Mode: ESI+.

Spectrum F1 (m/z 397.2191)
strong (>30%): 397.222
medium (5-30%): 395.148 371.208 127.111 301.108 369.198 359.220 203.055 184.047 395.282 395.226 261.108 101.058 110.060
By mass alone: 110.060 C6H8NO+. RT 5.2 min.

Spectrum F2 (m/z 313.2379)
strong (>30%): 149.059 [C9H9O2+]
medium (5-30%): 295.227 [C18H31O3+ (loss of H2O)] 150.063 105.034 [C7H5O+] 83.086 [C6H11+] 293.216 109.101 [C8H13+] 249.223 296.233 294.211 157.086 [C8H13O3+] 137.092
weak (<5%): 311.667 81.068
Tentative composition C18H33O4+. A better scan would help confirm this. Estimated probability 0.84. RT 5.2 min.

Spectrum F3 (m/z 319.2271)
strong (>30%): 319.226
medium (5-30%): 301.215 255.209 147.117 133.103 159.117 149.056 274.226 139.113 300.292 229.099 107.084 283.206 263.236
Tentative composition C20H31O3+. RT 5.2 min.

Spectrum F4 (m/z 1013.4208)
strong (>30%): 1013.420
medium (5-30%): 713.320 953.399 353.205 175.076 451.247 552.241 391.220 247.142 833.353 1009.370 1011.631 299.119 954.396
Tentative composition C46H70NaO23+. A better scan would help confirm this. RT 5.2 min.

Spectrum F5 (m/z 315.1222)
strong (>30%): 149.060 [C9H9O2+]
medium (5-30%): 150.063 105.034 [C7H5O+]
[M+H]+ of C18H18O5; best candidate, uncertain: Diethylene glycol dibenzoate, O=C(OCCOCCOC(=O)c1ccccc1)c1ccccc1. Estimated probability 0.62. RT 5.3 min.
Ranked candidates for C18H18O5 [M+H]+: 0.62 Diethylene glycol dibenzoate, O=C(OCCOCCOC(=O)c1ccccc1)c1ccccc1 | 0.38 other

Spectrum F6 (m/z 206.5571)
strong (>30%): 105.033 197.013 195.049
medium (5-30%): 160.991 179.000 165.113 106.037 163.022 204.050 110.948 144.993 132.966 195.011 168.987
Unassigned. RT 5.3 min.

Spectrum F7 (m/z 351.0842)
strong (>30%): 149.060 [C9H9O2+] 351.085 [C18H16NaO6+ precursor]
medium (5-30%): 349.205 105.034 [C7H5O+] 229.984 277.155 333.183 77.038 [C6H5+] 275.161 79.056 262.083 97.064 [C6H9O+]
weak (<5%): 209.150 333.144
Tentative composition C18H16NaO6+. A better scan would help confirm this. Estimated probability 0.79. RT 5.3 min.

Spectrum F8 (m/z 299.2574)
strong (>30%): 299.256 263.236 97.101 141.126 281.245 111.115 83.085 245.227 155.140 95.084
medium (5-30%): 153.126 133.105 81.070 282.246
The ion is C18H35O3+. A better scan would help confirm this. RT 5.3 min.

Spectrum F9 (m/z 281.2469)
strong (>30%): 83.086 [C6H11+] 263.236 [C18H31O+ (loss of H2O)] 281.248 [C18H33O2+ precursor] 97.101 [C7H13+] 95.085 [C7H11+] 155.142 [C10H19O+] 111.116 [C8H15+] 245.226 [C18H29+ (loss of 2 H2O)] 81.071 133.102 [C10H13+] 147.117 [C11H15+] 165.128 [C11H17O+] 179.142 [C12H19O+]
medium (5-30%): 151.110
Likely formula C18H32O2 ([M+H]+, ion C18H33O2+). Estimated probability 0.82. RT 5.3 min.

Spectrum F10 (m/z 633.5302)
strong (>30%): 149.060 [C9H9O2+] 281.247 [C18H33O2+] 299.257 [C18H35O3+]
medium (5-30%): 317.268 [C18H37O4+] 337.100 263.236 245.229 150.064 193.159 [C13H21O+] 282.249 179.143 [C12H19O+] 125.133 [C9H17+] 137.095
weak (<5%): 281.180
Tentative composition C36H73O8+. Estimated probability 0.67. RT 5.4 min.

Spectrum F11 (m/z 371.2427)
strong (>30%): 371.244 [C20H35O6+ precursor]
medium (5-30%): 127.112 [C8H15O+] 189.113 [C9H17O4+] 83.085 [C6H11+] 125.098
weak (<5%): 190.114 109.104 171.101 [C9H15O3+] 353.229 305.087 369.165 245.066 367.290 245.229
Tentative composition C20H35O6+. A better scan would help confirm this. Estimated probability 0.78. RT 5.4 min.

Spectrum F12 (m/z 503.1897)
strong (>30%): 149.060 [C9H9O2+]
medium (5-30%): 293.104 337.123 [C24H17O2+] 193.087 150.065 501.332
weak (<5%): 501.290 312.815 452.020 367.254 426.162 436.069 149.018 233.153
Tentative composition C26H31O10+. A better scan would help confirm this. Estimated probability 0.76. RT 5.4 min.

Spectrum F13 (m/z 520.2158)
strong (>30%): 149.060 [C9H9O2+]
medium (5-30%): 293.102 [C15H17O6+] 193.081 517.366 517.333 150.062 337.128 [C17H21O7+] 518.299 488.398 337.226 520.216 [C26H34NO10+ precursor] 105.028 117.079 294.101
Tentative composition C26H34NO10+. A better scan would help confirm this. Estimated probability 0.79. RT 5.4 min.

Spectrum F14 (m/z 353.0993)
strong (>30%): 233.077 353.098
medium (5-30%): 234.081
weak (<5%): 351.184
The ion is C18H18NaO6+. A better scan would help confirm this. RT 5.4 min.

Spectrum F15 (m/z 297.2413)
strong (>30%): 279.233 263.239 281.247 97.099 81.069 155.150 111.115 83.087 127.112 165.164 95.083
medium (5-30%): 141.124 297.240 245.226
Tentative composition C18H33O3+. RT 5.4 min.

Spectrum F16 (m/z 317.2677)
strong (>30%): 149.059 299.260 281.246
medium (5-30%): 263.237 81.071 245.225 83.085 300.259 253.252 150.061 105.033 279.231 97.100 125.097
Likely formula C18H36O4 ([M+H]+, ion C18H37O4+). RT 5.5 min.

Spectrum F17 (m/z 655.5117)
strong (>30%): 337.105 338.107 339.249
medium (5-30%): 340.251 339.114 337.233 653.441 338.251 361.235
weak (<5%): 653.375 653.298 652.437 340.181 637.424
The ion is C36H72NaO8+. RT 5.5 min.

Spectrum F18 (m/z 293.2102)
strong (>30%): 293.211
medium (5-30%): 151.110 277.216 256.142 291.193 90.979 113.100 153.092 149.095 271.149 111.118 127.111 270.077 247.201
The ion is C18H29O3+. A better scan would help confirm this. RT 5.5 min.

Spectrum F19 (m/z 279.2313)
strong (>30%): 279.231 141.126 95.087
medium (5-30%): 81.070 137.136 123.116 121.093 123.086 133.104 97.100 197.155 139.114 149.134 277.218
The ion is C18H31O2+. RT 5.5 min.

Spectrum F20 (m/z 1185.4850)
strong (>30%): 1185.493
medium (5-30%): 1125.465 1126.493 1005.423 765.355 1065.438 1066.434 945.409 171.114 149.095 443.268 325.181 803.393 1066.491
Neutral losses: C2H4O2 to 1125.465, C6H12O6 to 1005.423. RT 5.5 min.

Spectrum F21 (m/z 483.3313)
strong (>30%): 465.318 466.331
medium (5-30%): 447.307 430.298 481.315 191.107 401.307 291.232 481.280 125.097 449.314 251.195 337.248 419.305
Tentative composition C27H47O7+. A better scan would help confirm this. RT 5.5 min.

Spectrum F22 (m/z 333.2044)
strong (>30%): 149.059 [C9H9O2+] 333.201
medium (5-30%): 105.035 331.215 150.062 279.233 198.025 83.085 [C6H11+] 95.089 297.248 127.108 175.093 199.920
weak (<5%): 223.158
Likely formula C20H28O4 ([M+H]+, ion C20H29O4+). A better scan would help confirm this. Estimated probability 0.71. RT 5.5 min.

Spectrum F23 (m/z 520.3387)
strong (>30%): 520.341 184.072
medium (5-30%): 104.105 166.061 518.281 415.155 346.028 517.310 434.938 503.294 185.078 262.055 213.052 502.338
Likely formula C26H50NO7P ([M+H]+, ion C26H51NO7P+). RT 5.6 min.

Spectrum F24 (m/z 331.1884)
strong (>30%): 331.187 [C18H28NaO4+ precursor] 149.059 [C9H9O2+]
medium (5-30%): 240.278 329.156
weak (<5%): 293.246 105.035 150.064 75.960 247.132 [C15H19O3+ (loss of C3H9NaO)] 279.135 153.075 173.132 [C13H17+] 195.145 103.054 [C8H7+]
Tentative composition C18H28NaO4+. A better scan would help confirm this. Estimated probability 0.84. RT 5.6 min.

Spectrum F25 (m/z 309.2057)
strong (>30%): 193.122 [C12H17O2+]
medium (5-30%): 293.212 291.198 194.125 180.106 267.163 275.208 292.194 272.202 196.072 173.139 307.140
weak (<5%): 149.095 195.126
The ion is C18H29O4+. A better scan would help confirm this. Estimated probability 0.93. RT 5.6 min.

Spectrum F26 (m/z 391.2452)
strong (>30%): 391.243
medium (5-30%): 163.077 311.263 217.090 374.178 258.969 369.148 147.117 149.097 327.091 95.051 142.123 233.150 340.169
Tentative composition C21H36NaO5+. A better scan would help confirm this. RT 5.6 min.

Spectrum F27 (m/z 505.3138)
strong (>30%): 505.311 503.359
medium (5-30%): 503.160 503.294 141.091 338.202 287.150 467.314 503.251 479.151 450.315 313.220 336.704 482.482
Tentative composition C27H46NaO7+. This ion alone may not settle the call. RT 5.7 min.

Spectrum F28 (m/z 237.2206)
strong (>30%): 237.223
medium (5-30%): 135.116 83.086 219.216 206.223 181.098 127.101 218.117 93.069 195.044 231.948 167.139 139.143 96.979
By mass alone: 135.116 C10H15+, 83.086 C6H11+. RT 5.7 min.

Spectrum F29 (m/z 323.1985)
strong (>30%): 136.999 [C3H6O4P+] 323.195 [C15H32O5P+ precursor] 155.011
medium (5-30%): 267.135 [C11H24O5P+ (loss of C4H8)] 268.144 211.072 [C7H16O5P+] 193.060 321.201 307.264
weak (<5%): 192.783 221.189 [C15H25O+] 208.119 81.070 [C6H9+] 97.065 [C6H9O+]
Tentative composition C15H32O5P+. A better scan would help confirm this. Estimated probability 0.66. RT 5.7 min.
Ranked candidates for C15H31O5P [M+H]+: 0.16 (1-dodecoxy-1-oxopropan-2-yl)phosphonic acid, CCCCCCCCCCCCOC(=O)C(C)P(=O)(O)O | 0.04 butyl 3-dibutoxyphosphorylpropanoate, CCCCOC(=O)CCP(=O)(OCCCC)OCCCC | 0.03 (3-dodecoxy-3-oxopropyl)phosphonic acid, CCCCCCCCCCCCOC(=O)CCP(=O)(O)O | 0.03 butyl 3-[bis[(2-methylpropan-2-yl)oxy]phosphoryl]propanoate, CCCCOC(=O)CCP(=O)(OC(C)(C)C)OC(C)(C)C | 0.74 other

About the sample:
Species: Homo sapiens
Acquired on: maXis
Study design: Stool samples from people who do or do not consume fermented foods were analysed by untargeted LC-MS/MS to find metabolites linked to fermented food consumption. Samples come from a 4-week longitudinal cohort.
Material: feces
Study: Danone fermentation study
